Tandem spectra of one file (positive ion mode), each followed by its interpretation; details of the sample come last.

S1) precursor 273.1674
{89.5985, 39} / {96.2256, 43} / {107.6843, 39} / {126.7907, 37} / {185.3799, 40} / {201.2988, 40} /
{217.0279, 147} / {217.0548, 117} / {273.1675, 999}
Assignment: Tentative composition C12H26NaO5+. Another ion of the same compound would help confirm this. Retention 3.8 min.

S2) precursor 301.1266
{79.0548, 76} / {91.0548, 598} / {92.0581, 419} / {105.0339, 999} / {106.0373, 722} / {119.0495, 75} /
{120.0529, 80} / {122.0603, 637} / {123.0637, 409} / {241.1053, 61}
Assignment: [M+H]+ of C17H17NO4; best candidate, uncertain: Bz-RS-ISer(3-Ph)-Ome, COC(=O)C(O)C(NC(=O)c1ccccc1)c1ccccc1. Class: Benzene and substituted derivatives. The selected precursor is its M+1 isotope peak. Estimated probability 0.70. Retention 6.3 min.

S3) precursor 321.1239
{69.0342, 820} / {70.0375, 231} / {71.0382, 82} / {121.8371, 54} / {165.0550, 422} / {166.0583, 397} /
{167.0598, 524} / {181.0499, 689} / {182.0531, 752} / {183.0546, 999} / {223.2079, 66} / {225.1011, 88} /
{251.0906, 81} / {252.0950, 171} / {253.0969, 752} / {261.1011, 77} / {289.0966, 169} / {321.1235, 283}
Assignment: Tentative composition C17H19O6+. The selected precursor is its M+2 isotope peak. Retention 6.9 min.

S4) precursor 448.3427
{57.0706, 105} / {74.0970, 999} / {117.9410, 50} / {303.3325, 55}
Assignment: Tentative composition C27H46NO4+. Class: Benzodioxoles. Estimated probability 0.81. Retention 7.3 min.
Peak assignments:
- m/z 57.0706 C4H9+
- m/z 74.0970 C4H12N+

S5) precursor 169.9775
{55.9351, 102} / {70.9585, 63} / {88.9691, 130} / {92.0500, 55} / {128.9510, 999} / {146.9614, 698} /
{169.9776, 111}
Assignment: Reads as inorganic or metal-containing ion. Estimated probability 0.80. Retention 9.0 min.

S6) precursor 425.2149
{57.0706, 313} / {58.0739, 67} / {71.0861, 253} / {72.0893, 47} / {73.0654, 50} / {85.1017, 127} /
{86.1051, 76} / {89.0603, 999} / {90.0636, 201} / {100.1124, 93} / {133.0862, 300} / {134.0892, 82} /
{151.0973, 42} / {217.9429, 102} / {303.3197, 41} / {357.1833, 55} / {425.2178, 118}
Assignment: Fragments with one fitting formula: 133.0862 C6H13O3+, 100.1124 C6H14N+, 89.0603 C4H9O2+, 85.1017 C6H13+. Possible markers: 133.0862 (polyethylene glycol unit), 89.0603 (polyethylene glycol unit). Retention 10.5 min.

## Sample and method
Mass spectrometer: Q Exactive HF
Study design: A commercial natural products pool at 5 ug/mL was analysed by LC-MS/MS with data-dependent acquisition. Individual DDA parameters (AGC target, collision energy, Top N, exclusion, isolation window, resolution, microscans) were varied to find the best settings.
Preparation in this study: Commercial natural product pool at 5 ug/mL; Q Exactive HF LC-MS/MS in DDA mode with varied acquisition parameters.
Dose: 5 ug/mL
Material: commercial natural products pool
Method: DDA, apex trigger on
Data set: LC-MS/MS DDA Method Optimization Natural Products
Tags: Natural compounds, Parameters, DDA
